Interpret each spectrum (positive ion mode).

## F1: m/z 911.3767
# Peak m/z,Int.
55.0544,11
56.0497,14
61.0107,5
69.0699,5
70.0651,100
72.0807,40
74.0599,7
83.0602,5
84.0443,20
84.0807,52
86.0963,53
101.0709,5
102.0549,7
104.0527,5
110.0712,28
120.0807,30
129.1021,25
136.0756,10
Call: Fragments with one fitting formula: 110.0712 C5H8N3+, 86.0963 C5H12N+, 84.0807 C5H10N+, 72.0807 C4H10N+, 70.0651 C4H8N+. Commonly read as 110.0712 (histidine immonium), 86.0963 (leucine or isoleucine immonium), 84.0807 (lysine or pipecolate immonium), though other structures fit. RT = 5.1 min

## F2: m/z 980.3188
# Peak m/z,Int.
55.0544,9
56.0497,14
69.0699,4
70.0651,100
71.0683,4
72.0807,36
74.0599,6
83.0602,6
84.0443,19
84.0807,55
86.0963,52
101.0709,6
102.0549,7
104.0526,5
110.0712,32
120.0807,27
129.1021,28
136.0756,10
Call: Fragments with one fitting formula: 110.0712 C5H8N3+, 86.0963 C5H12N+, 84.0807 C5H10N+, 72.0807 C4H10N+, 70.0651 C4H8N+. Commonly read as 110.0712 (histidine immonium), 86.0963 (leucine or isoleucine immonium), 84.0807 (lysine or pipecolate immonium), though other structures fit. RT = 5.1 min

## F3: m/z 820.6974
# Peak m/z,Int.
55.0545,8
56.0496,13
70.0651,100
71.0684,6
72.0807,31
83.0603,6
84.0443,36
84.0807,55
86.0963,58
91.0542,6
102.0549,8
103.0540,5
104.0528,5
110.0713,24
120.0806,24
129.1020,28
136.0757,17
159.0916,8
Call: Fragments with one fitting formula: 86.0963 C5H12N+, 84.0807 C5H10N+, 84.0443 C4H6NO+, 72.0807 C4H10N+, 70.0651 C4H8N+. Commonly read as 86.0963 (leucine or isoleucine immonium), 84.0807 (lysine or pipecolate immonium), 84.0443 (glutamate or glutamine fragment), though other structures fit. RT = 5.1 min

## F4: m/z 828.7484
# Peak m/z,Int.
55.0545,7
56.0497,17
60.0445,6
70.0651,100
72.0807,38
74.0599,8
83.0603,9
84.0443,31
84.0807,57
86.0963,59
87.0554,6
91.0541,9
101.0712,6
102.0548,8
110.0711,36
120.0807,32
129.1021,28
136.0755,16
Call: Fragments with one fitting formula: 110.0711 C5H8N3+, 86.0963 C5H12N+, 84.0807 C5H10N+, 72.0807 C4H10N+, 70.0651 C4H8N+. Commonly read as 110.0711 (histidine immonium), 86.0963 (leucine or isoleucine immonium), 84.0807 (lysine or pipecolate immonium), though other structures fit. RT = 5.1 min

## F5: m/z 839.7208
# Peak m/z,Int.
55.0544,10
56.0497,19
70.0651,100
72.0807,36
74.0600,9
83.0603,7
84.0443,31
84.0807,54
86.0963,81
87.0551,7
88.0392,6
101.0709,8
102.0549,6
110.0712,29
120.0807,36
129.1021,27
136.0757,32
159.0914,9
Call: Fragments with one fitting formula: 136.0757 C8H10NO+, 86.0963 C5H12N+, 84.0807 C5H10N+, 72.0807 C4H10N+, 70.0651 C4H8N+. Commonly read as 136.0757 (tyrosine immonium), 86.0963 (leucine or isoleucine immonium), 84.0807 (lysine or pipecolate immonium), though other structures fit. RT = 5.1 min

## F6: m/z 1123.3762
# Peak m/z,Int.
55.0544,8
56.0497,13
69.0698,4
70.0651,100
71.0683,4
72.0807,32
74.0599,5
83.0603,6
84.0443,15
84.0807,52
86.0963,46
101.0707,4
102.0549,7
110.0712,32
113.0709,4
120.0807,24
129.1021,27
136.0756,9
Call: Fragments with one fitting formula: 110.0712 C5H8N3+, 86.0963 C5H12N+, 84.0807 C5H10N+, 72.0807 C4H10N+, 70.0651 C4H8N+. Commonly read as 110.0712 (histidine immonium), 86.0963 (leucine or isoleucine immonium), 84.0807 (lysine or pipecolate immonium), though other structures fit. RT = 5.1 min

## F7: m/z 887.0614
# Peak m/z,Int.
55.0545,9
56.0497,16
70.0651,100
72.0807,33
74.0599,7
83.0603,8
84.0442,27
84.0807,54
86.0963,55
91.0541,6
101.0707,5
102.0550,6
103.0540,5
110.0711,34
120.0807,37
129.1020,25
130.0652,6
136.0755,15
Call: Fragments with one fitting formula: 110.0711 C5H8N3+, 86.0963 C5H12N+, 84.0807 C5H10N+, 72.0807 C4H10N+, 70.0651 C4H8N+. Commonly read as 110.0711 (histidine immonium), 86.0963 (leucine or isoleucine immonium), 84.0807 (lysine or pipecolate immonium), though other structures fit. RT = 5.1 min

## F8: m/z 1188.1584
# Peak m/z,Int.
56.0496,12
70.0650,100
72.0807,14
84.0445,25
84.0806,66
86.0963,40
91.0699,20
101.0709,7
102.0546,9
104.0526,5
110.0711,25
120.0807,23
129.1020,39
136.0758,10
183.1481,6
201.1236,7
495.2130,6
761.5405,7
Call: Fragments with one fitting formula: 110.0711 C5H8N3+, 86.0963 C5H12N+, 84.0806 C5H10N+, 84.0445 C4H6NO+, 70.0650 C4H8N+. Commonly read as 110.0711 (histidine immonium), 86.0963 (leucine or isoleucine immonium), 84.0806 (lysine or pipecolate immonium), though other structures fit. RT = 5.1 min

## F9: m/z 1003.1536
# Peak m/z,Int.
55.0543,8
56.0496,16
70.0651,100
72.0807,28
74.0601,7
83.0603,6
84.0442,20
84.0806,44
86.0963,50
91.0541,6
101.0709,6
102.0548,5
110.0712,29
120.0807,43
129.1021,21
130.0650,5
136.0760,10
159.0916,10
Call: Fragments with one fitting formula: 110.0712 C5H8N3+, 86.0963 C5H12N+, 84.0806 C5H10N+, 72.0807 C4H10N+, 70.0651 C4H8N+. Commonly read as 110.0712 (histidine immonium), 86.0963 (leucine or isoleucine immonium), 84.0806 (lysine or pipecolate immonium), though other structures fit. RT = 5.1 min

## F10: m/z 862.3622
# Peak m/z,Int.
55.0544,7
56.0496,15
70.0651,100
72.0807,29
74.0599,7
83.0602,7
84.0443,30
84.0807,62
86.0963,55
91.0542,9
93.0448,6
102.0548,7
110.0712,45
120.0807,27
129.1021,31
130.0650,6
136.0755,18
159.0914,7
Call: Fragments with one fitting formula: 110.0712 C5H8N3+, 86.0963 C5H12N+, 84.0807 C5H10N+, 84.0443 C4H6NO+, 70.0651 C4H8N+. Commonly read as 110.0712 (histidine immonium), 86.0963 (leucine or isoleucine immonium), 84.0807 (lysine or pipecolate immonium), though other structures fit. RT = 5.2 min

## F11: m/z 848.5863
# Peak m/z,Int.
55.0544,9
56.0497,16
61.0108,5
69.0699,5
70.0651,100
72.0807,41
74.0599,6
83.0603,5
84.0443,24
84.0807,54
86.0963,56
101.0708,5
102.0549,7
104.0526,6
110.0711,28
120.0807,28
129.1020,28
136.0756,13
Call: Fragments with one fitting formula: 110.0711 C5H8N3+, 86.0963 C5H12N+, 84.0807 C5H10N+, 72.0807 C4H10N+, 70.0651 C4H8N+. Commonly read as 110.0711 (histidine immonium), 86.0963 (leucine or isoleucine immonium), 84.0807 (lysine or pipecolate immonium), though other structures fit. RT = 5.2 min

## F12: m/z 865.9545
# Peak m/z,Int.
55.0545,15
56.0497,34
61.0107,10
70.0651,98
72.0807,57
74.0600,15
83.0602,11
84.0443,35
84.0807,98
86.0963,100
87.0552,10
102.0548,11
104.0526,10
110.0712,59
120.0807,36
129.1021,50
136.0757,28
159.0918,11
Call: Fragments with one fitting formula: 110.0712 C5H8N3+, 86.0963 C5H12N+, 84.0807 C5H10N+, 72.0807 C4H10N+, 70.0651 C4H8N+. Commonly read as 110.0712 (histidine immonium), 86.0963 (leucine or isoleucine immonium), 84.0807 (lysine or pipecolate immonium), though other structures fit. RT = 5.2 min

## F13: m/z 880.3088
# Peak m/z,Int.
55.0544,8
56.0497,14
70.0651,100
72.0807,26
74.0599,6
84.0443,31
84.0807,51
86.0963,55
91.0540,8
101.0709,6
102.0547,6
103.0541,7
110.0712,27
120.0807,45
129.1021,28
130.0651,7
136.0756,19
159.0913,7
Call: Fragments with one fitting formula: 110.0712 C5H8N3+, 86.0963 C5H12N+, 84.0807 C5H10N+, 84.0443 C4H6NO+, 70.0651 C4H8N+. Commonly read as 110.0712 (histidine immonium), 86.0963 (leucine or isoleucine immonium), 84.0807 (lysine or pipecolate immonium), though other structures fit. RT = 5.2 min

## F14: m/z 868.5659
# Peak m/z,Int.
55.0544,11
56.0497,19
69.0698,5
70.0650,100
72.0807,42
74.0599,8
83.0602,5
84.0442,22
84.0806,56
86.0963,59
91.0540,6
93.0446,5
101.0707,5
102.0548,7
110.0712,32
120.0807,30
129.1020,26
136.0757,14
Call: Fragments with one fitting formula: 110.0712 C5H8N3+, 86.0963 C5H12N+, 84.0806 C5H10N+, 72.0807 C4H10N+, 70.0650 C4H8N+. Commonly read as 110.0712 (histidine immonium), 86.0963 (leucine or isoleucine immonium), 84.0806 (lysine or pipecolate immonium), though other structures fit. RT = 5.2 min

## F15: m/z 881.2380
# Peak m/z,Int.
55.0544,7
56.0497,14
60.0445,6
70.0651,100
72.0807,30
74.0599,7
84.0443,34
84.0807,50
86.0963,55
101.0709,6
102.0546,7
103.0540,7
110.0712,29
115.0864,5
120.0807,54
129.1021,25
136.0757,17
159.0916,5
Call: Fragments with one fitting formula: 86.0963 C5H12N+, 84.0807 C5H10N+, 84.0443 C4H6NO+, 72.0807 C4H10N+, 70.0651 C4H8N+. Commonly read as 86.0963 (leucine or isoleucine immonium), 84.0807 (lysine or pipecolate immonium), 84.0443 (glutamate or glutamine fragment), though other structures fit. RT = 5.2 min

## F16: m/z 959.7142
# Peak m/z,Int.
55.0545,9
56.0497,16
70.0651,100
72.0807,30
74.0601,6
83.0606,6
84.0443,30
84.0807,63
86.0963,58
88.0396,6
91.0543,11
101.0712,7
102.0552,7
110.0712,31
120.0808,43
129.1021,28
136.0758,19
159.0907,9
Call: Fragments with one fitting formula: 110.0712 C5H8N3+, 86.0963 C5H12N+, 84.0807 C5H10N+, 84.0443 C4H6NO+, 70.0651 C4H8N+. Commonly read as 110.0712 (histidine immonium), 86.0963 (leucine or isoleucine immonium), 84.0807 (lysine or pipecolate immonium), though other structures fit. RT = 5.2 min

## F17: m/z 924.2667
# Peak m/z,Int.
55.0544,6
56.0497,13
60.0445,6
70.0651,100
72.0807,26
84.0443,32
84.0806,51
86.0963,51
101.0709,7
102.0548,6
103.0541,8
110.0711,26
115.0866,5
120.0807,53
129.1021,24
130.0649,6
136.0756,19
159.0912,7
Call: Fragments with one fitting formula: 110.0711 C5H8N3+, 86.0963 C5H12N+, 84.0806 C5H10N+, 84.0443 C4H6NO+, 70.0651 C4H8N+. Commonly read as 110.0711 (histidine immonium), 86.0963 (leucine or isoleucine immonium), 84.0806 (lysine or pipecolate immonium), though other structures fit. RT = 5.2 min

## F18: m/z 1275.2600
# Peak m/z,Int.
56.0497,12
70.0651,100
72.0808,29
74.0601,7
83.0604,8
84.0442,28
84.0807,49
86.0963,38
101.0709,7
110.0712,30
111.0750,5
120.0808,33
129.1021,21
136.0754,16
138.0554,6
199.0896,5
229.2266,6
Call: Fragments with one fitting formula: 110.0712 C5H8N3+, 86.0963 C5H12N+, 84.0807 C5H10N+, 72.0808 C4H10N+, 70.0651 C4H8N+. Commonly read as 110.0712 (histidine immonium), 86.0963 (leucine or isoleucine immonium), 84.0807 (lysine or pipecolate immonium), though other structures fit. RT = 5.2 min

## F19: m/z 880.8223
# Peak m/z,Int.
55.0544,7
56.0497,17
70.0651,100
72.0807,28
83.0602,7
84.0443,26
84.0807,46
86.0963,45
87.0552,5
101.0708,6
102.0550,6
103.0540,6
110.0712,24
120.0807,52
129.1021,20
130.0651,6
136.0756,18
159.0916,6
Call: Fragments with one fitting formula: 86.0963 C5H12N+, 84.0807 C5H10N+, 84.0443 C4H6NO+, 72.0807 C4H10N+, 70.0651 C4H8N+. Commonly read as 86.0963 (leucine or isoleucine immonium), 84.0807 (lysine or pipecolate immonium), 84.0443 (glutamate or glutamine fragment), though other structures fit. RT = 5.2 min

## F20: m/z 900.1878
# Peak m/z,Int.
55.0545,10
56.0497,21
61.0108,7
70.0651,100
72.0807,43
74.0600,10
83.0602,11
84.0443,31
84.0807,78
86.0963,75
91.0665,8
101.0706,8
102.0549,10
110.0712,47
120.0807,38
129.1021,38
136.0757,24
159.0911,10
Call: Fragments with one fitting formula: 110.0712 C5H8N3+, 86.0963 C5H12N+, 84.0807 C5H10N+, 72.0807 C4H10N+, 70.0651 C4H8N+. Commonly read as 110.0712 (histidine immonium), 86.0963 (leucine or isoleucine immonium), 84.0807 (lysine or pipecolate immonium), though other structures fit. RT = 5.2 min

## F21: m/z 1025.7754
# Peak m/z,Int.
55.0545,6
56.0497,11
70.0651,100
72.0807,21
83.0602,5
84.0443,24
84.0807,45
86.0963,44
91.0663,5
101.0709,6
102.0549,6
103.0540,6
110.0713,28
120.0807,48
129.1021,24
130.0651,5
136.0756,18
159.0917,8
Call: Fragments with one fitting formula: 110.0713 C5H8N3+, 86.0963 C5H12N+, 84.0807 C5H10N+, 84.0443 C4H6NO+, 70.0651 C4H8N+. Commonly read as 110.0713 (histidine immonium), 86.0963 (leucine or isoleucine immonium), 84.0807 (lysine or pipecolate immonium), though other structures fit. RT = 5.2 min

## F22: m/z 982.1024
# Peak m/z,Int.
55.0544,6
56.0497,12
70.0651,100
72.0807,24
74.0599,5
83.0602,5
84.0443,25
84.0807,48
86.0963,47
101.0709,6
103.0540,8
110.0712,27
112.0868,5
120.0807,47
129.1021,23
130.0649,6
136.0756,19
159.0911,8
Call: Fragments with one fitting formula: 110.0712 C5H8N3+, 86.0963 C5H12N+, 84.0807 C5H10N+, 84.0443 C4H6NO+, 70.0651 C4H8N+. Commonly read as 110.0712 (histidine immonium), 86.0963 (leucine or isoleucine immonium), 84.0807 (lysine or pipecolate immonium), though other structures fit. RT = 5.2 min

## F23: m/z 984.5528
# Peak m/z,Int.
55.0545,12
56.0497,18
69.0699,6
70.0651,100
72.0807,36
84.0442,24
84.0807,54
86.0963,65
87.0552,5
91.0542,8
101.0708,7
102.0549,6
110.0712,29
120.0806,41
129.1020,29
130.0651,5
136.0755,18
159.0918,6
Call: Fragments with one fitting formula: 110.0712 C5H8N3+, 86.0963 C5H12N+, 84.0807 C5H10N+, 72.0807 C4H10N+, 70.0651 C4H8N+. Commonly read as 110.0712 (histidine immonium), 86.0963 (leucine or isoleucine immonium), 84.0807 (lysine or pipecolate immonium), though other structures fit. RT = 5.2 min

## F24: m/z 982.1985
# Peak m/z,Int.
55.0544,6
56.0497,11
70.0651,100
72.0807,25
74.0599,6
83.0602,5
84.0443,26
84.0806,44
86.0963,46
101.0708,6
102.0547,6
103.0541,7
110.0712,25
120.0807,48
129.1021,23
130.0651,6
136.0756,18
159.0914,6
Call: Fragments with one fitting formula: 110.0712 C5H8N3+, 86.0963 C5H12N+, 84.0806 C5H10N+, 84.0443 C4H6NO+, 70.0651 C4H8N+. Commonly read as 110.0712 (histidine immonium), 86.0963 (leucine or isoleucine immonium), 84.0806 (lysine or pipecolate immonium), though other structures fit. RT = 5.2 min

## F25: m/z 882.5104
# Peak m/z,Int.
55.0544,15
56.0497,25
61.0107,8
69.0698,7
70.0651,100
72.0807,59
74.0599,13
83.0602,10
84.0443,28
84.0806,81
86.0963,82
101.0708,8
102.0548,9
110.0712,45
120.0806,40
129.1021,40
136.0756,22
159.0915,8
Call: Fragments with one fitting formula: 110.0712 C5H8N3+, 86.0963 C5H12N+, 84.0806 C5H10N+, 72.0807 C4H10N+, 70.0651 C4H8N+. Commonly read as 110.0712 (histidine immonium), 86.0963 (leucine or isoleucine immonium), 84.0806 (lysine or pipecolate immonium), though other structures fit. RT = 5.2 min

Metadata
Organism: Mus musculus
MS platform: Q Exactive
Preparation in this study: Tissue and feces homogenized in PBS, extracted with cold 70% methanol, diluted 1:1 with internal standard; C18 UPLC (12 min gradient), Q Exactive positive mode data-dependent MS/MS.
Sample metadata: material: liver; extract: 70% methanol
Data set: BAAT knockout mouse metabolome
Repository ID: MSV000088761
